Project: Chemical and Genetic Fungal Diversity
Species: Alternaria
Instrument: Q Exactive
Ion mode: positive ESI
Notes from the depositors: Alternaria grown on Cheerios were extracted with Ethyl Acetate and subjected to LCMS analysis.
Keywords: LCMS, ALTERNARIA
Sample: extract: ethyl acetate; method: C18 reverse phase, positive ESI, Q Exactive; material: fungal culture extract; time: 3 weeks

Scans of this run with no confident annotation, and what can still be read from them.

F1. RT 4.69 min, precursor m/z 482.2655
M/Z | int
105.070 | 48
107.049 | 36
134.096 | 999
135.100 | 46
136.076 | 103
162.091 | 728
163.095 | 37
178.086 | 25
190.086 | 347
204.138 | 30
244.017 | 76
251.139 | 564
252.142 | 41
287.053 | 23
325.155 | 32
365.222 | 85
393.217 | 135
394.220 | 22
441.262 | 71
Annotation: Ion C27H36N3O5+, likely [M+H]+ of C27H35N3O5; structure open. Likely class: Carboxylic acids and derivatives. Confidence 0.85.
Peak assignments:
- 393.217: C24H29N2O3+ (loss of C3H7NO2)
- 365.222: C23H29N2O2+
- 251.139: C13H19N2O3+
- 190.086: C11H12NO2+
- 162.091: C10H12NO+
- 136.076: C8H10NO+
- 134.096: C9H12N+
- 105.070: C8H9+

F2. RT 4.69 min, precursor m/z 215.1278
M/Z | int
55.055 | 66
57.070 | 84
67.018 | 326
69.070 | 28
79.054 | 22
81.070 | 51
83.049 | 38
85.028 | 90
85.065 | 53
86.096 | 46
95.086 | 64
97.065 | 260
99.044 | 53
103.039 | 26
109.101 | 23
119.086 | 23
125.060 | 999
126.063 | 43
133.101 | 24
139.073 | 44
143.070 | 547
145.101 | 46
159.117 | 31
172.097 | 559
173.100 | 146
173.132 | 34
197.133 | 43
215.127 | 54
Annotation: Ion C11H19O4+, likely [M+H]+ of C11H18O4; structure open. Confidence 0.89.
Peak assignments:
- 215.127: C11H19O4+ precursor
- 143.070: C7H11O3+ (loss of C4H8O)
- 125.060: C7H9O2+ (loss of C4H10O2)
- 99.044: C5H7O2+
- 97.065: C6H9O+
- 95.086: C7H11+
- 85.065: C5H9O+
- 85.028: C4H5O2+
- 81.070: C6H9+
- 67.018: C4H3O+
- 57.070: C4H9+
- 55.055: C4H7+

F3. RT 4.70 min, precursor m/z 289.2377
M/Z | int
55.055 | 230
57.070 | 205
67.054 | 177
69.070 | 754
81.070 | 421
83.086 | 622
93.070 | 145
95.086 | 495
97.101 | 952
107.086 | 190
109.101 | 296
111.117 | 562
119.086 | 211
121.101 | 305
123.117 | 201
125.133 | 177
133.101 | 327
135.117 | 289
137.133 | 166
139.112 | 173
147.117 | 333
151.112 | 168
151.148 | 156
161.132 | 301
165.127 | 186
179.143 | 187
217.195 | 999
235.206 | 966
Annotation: Ion C16H33O4+, likely [M+H]+ of C16H32O4; structure open. Likely class: Fatty Acyls. Confidence 1.00.
Chance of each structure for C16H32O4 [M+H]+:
- 10,16-dihydroxyhexadecanoic acid, O=C(O)CCCCCCCCC(O)CCCCCCO (0.13)
- 9,16-dihydroxy-palmitic acid, O=C(O)CCCCCCCC(O)CCCCCCCO (0.05)
- 11,16-dihydroxyhexadecanoic acid, O=C(O)CCCCCCCCCC(O)CCCCCO (0.03)
- not listed (0.79)
Peak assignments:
- 235.206: C16H27O+ (loss of 3 H2O)
- 217.195: C16H25+ (loss of H8O4)
- 151.148: C11H19+
- 151.112: C10H15O+
- 147.117: C11H15+
- 139.112: C9H15O+
- 137.133: C10H17+
- 135.117: C10H15+
- 133.101: C10H13+
- 125.133: C9H17+
- 123.117: C9H15+
- 119.086: C9H11+
- 111.117: C8H15+
- 109.101: C8H13+
- 107.086: C8H11+
- 97.101: C7H13+
- 95.086: C7H11+
- 93.070: C7H9+
- 83.086: C6H11+
- 81.070: C6H9+
- 69.070: C5H9+
- 67.054: C5H7+
- 57.070: C4H9+
- 55.055: C4H7+

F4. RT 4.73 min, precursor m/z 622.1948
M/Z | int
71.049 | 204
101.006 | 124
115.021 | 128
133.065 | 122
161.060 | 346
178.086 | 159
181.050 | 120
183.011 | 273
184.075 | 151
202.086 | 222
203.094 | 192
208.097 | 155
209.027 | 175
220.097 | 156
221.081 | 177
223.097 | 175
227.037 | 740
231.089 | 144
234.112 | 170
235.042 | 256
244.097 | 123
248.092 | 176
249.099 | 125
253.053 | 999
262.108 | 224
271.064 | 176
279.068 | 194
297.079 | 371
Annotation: Fragments with one fitting formula: 71.049 C4H7O+. No confident formula. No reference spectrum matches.

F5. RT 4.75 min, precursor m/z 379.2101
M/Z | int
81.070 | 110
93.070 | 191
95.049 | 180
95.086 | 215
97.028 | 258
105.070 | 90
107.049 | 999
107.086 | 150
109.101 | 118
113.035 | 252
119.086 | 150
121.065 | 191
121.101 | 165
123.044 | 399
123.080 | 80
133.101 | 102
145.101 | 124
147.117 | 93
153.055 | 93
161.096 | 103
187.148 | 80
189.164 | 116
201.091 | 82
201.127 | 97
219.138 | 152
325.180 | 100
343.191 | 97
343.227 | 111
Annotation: Fragments with one fitting formula: 153.055 C8H9O3+, 147.117 C11H15+, 145.101 C11H13+, 133.101 C10H13+, 123.080 C8H11O+, 123.044 C7H7O2+, 121.065 C8H9O+, 119.086 C9H11+, 113.035 C4H5N2O2+, 109.101 C8H13+, 107.086 C8H11+, 107.049 C7H7O+, 105.070 C8H9+, 97.028 C5H5O2+, 95.086 C7H11+, 95.049 C6H7O+, 93.070 C7H9+, 81.070 C6H9+. Formula candidates: C21H31O6+, score 0.18. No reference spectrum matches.

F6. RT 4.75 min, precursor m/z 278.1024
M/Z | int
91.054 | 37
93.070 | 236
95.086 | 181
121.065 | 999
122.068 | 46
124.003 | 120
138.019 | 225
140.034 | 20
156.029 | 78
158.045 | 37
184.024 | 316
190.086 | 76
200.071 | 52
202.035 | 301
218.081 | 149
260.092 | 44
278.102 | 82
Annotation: [M+H]+ of C14H15NO5, probably MCA17-1, CC=CC=CC=CC(O)=C1C(=O)NC(CC(=O)O)C1=O. Confidence 0.73.
Chance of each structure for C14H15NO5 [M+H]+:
- MCA17-1, CC=CC=CC=CC(O)=C1C(=O)NC(CC(=O)O)C1=O (0.73)
- not listed (0.27)
Peak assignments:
- 278.102: C14H16NO5+ precursor
- 260.092: C14H14NO4+ (loss of H2O)
- 218.081: C12H12NO3+ from *C1NC(=O)C(=C(O)C=CC=CC=CC)C1=O
- 200.071: C12H10NO2+ (loss of C2H6O3)
- 190.086: C11H12NO2+ (loss of C3H4O3)
- 184.024: C7H6NO5+ from *C(O)=C1C(=O)NC(CC(=O)O)C1=O
- 156.029: C6H6NO4+
- 138.019: C6H4NO3+
- 121.065: C8H9O+
- 95.086: C7H11+ from *C=CC=CC=CC
- 93.070: C7H9+ from *C=CC=CC=CC

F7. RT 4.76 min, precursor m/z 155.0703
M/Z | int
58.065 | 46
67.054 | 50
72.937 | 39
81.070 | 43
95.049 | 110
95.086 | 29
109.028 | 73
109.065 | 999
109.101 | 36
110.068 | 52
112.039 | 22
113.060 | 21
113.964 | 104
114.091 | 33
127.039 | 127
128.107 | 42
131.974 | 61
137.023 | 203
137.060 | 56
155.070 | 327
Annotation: Ion C8H11O3+, likely [M+H]+ of C8H10O3; structure open. Confidence 0.86.
Peak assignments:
- 155.070: C8H11O3+ precursor
- 137.060: C8H9O2+ (loss of H2O)
- 127.039: C6H7O3+ (loss of C2H4)
- 109.065: C7H9O+ (loss of CH2O2)
- 109.028: C6H5O2+ (loss of C2H6O)
- 95.049: C6H7O+ (loss of C2H4O2)
- 81.070: C6H9+ (loss of C2H2O3)
- 67.054: C5H7+ (loss of C3H4O3)

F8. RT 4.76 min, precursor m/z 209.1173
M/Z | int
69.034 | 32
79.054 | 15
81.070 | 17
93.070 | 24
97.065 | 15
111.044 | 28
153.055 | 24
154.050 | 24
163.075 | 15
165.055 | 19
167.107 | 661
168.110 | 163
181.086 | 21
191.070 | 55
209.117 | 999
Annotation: Ion C12H17O3+, likely [M+H]+ of C12H16O3; structure open. Confidence 0.74.
Peak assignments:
- 209.117: C12H17O3+ precursor
- 167.107: C10H15O2+ (loss of C2H2O)
- 111.044: C6H7O2+ (loss of C6H10O)
- 69.034: C4H5O+
